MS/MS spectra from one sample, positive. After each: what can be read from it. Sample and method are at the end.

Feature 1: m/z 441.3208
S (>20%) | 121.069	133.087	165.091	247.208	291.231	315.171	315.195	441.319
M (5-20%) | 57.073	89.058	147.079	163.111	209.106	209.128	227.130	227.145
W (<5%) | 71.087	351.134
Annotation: Composition C25H45O6+; not identified further. This scan alone may not settle the call. Observed at 22.5 min.

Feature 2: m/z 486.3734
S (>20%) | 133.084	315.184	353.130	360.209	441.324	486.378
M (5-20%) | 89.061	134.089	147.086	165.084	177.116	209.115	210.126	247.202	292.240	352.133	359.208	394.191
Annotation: By mass alone: 89.061 C4H9O2+. No confident formula. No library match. Observed at 22.4 min.

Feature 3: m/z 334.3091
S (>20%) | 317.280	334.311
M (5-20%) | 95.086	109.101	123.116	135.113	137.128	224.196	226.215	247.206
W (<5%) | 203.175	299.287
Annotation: Best ion formula, uncertain: C22H40NO+. The call may need more than this one scan. Observed at 24.4 min.

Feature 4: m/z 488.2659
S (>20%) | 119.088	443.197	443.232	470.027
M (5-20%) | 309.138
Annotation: Tentative formulas, best first: C24H42NO7S+ (score 0.11, explains 83%). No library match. Observed at 21.4 min.

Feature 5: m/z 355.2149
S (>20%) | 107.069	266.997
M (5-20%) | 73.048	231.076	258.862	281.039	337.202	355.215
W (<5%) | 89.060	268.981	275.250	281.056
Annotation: Likely siloxane background ion. Estimated probability 0.95. Observed at 22.2 min.

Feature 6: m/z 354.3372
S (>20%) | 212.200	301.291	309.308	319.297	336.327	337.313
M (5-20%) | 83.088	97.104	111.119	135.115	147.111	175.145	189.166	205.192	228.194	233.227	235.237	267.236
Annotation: Losses from the precursor: NH3 to 337.313, H2O to 336.327. Tentative formulas, best first: C22H44NO2+ (score 0.93, explains 45%). The first would be C22H43NO2 as [M+H]+. If C22H44NO2+: main product ions: 337.313 C22H41O2+, 336.327 C22H42NO+, 319.297 C22H39O+, 301.291 C22H37+, 228.194 C13H26NO2+, 212.200 C13H26NO+. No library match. Observed at 23.8 min.

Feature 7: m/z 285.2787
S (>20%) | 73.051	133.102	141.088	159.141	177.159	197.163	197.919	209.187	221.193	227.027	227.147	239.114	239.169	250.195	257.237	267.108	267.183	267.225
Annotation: No confident formula. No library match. Observed at 22.5 min.

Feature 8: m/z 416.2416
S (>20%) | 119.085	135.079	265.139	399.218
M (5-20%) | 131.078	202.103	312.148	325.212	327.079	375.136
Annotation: Losses from the precursor: NH3 to 399.218. By mass alone: 119.085 C9H11+. No confident formula. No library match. Observed at 21.8 min.

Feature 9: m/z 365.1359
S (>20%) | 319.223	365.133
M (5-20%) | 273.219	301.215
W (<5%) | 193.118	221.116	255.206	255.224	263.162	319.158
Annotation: Best ion formula, uncertain: C20H22NaO5+. This ion alone may not settle the call. Observed at 21.7 min.

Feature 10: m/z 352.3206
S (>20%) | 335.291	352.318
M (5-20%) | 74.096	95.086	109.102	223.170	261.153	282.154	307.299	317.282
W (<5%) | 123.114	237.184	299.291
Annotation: Best ion formula, uncertain: C22H42NO2+. This scan alone may not settle the call. Observed at 23.3 min.

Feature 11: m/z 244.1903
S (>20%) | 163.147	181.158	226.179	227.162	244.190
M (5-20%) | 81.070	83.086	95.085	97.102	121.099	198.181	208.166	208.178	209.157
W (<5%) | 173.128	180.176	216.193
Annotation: Composition C13H26NO3+; not identified further. This ion alone may not settle the call. Observed at 24.7 min.

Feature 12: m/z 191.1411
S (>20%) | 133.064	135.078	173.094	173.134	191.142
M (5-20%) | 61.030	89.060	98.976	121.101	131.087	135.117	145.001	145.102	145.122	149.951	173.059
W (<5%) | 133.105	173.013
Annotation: Best ion formula, uncertain: C13H19O+. May be an in-source fragment. Observed at 24.5 min.

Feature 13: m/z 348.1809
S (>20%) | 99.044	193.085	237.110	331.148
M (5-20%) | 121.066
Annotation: C19H26NO5+; most likely C19H22O5 as [M+NH4]+. No structure assigned. Estimated probability 0.98. Observed at 21.5 min.
Possible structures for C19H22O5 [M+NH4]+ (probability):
- O=C(CCOCCOc1ccccc1)OCCOc1ccccc1 (in silico), p=0.19
- not listed, p=0.81
Peaks:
- 99.044: C5H7O2+
- 121.066: C8H9O+
- 193.085: C11H13O3+
- 237.110: C13H17O4+

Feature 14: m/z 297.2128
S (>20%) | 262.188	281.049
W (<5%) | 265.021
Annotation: Likely siloxane background ion. Estimated probability 0.95. Observed at 21.4 min.

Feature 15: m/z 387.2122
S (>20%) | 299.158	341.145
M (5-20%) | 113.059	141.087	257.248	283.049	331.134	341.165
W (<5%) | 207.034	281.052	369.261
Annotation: Best ion formula, uncertain: C21H32NaO5+. This ion alone may not settle the call. Some main peaks are unassigned, so the spectrum may be mixed. Observed at 21.9 min.

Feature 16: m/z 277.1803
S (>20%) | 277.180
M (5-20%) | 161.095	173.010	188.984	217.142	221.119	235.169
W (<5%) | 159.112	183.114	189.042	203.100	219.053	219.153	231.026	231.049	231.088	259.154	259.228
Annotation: Best ion formula, uncertain: C17H25O3+. The call may need more than this one scan. Observed at 22.8 min.

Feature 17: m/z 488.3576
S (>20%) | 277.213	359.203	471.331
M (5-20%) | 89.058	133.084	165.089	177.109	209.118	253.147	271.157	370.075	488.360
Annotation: Best ion formula, uncertain: C26H50NO7+. The call may need more than this one scan. Observed at 21.6 min.

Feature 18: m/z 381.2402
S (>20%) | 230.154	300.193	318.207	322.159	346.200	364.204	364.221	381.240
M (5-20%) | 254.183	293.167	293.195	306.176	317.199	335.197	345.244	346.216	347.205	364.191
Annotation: Best ion formula, uncertain: C20H33N2O5+. This scan alone may not settle the call. Estimated probability 0.76. Observed at 21.0 min.
Peaks:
- 230.154: C15H20NO+
- 293.167: C19H21N2O+
- 318.207: C19H28NO3+
- 335.197: C18H27N2O4+
- 346.200: C20H28NO4+
- 381.240: C20H33N2O5+ (precursor)

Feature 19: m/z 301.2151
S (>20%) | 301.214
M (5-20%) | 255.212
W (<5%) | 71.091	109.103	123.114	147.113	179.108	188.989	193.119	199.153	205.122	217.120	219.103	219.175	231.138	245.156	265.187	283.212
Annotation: C20H29O2+; most likely C20H28O2 as [M+H]+. No structure assigned. Observed at 21.8 min.

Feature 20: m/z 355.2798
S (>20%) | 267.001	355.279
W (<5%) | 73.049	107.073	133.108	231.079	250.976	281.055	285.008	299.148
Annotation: Likely siloxane background ion. Estimated probability 0.95. Observed at 22.1 min.

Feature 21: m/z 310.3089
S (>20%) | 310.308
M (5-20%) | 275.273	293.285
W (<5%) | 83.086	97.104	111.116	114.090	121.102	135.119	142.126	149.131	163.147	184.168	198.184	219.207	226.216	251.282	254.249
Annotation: A weak lead: FA 20:1 amide, C20H39NO, [M+H]+. Estimated probability 0.57. Observed at 24.8 min.
Peaks:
- 83.086: C6H11+
- 111.116: C8H15+
- 121.102: C9H13+
- 149.131: C11H17+
- 184.168: C11H22NO+
- 198.184: C12H24NO+
- 226.216: C14H28NO+
- 254.249: C16H32NO+
- 275.273: C20H35+
- 293.285: C20H37O+
- 310.308: C20H40NO+ (precursor)

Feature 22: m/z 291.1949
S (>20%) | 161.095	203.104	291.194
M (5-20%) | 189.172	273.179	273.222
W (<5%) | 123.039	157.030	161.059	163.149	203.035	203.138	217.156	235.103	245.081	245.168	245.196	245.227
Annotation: Best ion formula, uncertain: C18H27O3+. Observed at 21.9 min.

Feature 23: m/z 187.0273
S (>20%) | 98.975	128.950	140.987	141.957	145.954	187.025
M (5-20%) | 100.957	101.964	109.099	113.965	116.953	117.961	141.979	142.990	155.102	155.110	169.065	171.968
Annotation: Likely inorganic or metal-containing ion. Estimated probability 0.80. Observed at 22.7 min.

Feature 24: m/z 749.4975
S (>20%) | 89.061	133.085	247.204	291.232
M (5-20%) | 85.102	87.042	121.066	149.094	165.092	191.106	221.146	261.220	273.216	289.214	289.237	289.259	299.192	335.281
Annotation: Best ion formula, uncertain: C39H73O13+. Estimated probability 0.78. Observed at 22.2 min.
Peaks:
- 85.102: C6H13+
- 89.061: C4H9O2+
- 121.066: C8H9O+
- 133.085: C6H13O3+
- 165.092: C10H13O2+
- 191.106: C12H15O2+
- 247.204: C17H27O+
- 261.220: C18H29O+
- 289.214: C19H29O2+
- 289.237: C16H33O4+
- 291.232: C19H31O2+
- 335.281: C18H39O5+

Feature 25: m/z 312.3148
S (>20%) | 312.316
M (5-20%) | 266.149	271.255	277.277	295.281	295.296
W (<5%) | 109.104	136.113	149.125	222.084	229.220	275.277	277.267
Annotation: Losses from the precursor: H2O + NH3 to 277.277. No confident formula. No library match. Observed at 24.7 min.

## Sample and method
MS platform: TripleTOF 5600
Study design: Aspergillus sydowii was grown at optimal (1 M) and saturated (5.13 M) NaCl to study the metabolome under hypersaline stress. Culture supernatants were compared with their matching salt media controls without the fungus.
Sample: run type: pooled QC; method: TripleTOF 5600+ positive, Phenyl-Hexyl nanoLC
Data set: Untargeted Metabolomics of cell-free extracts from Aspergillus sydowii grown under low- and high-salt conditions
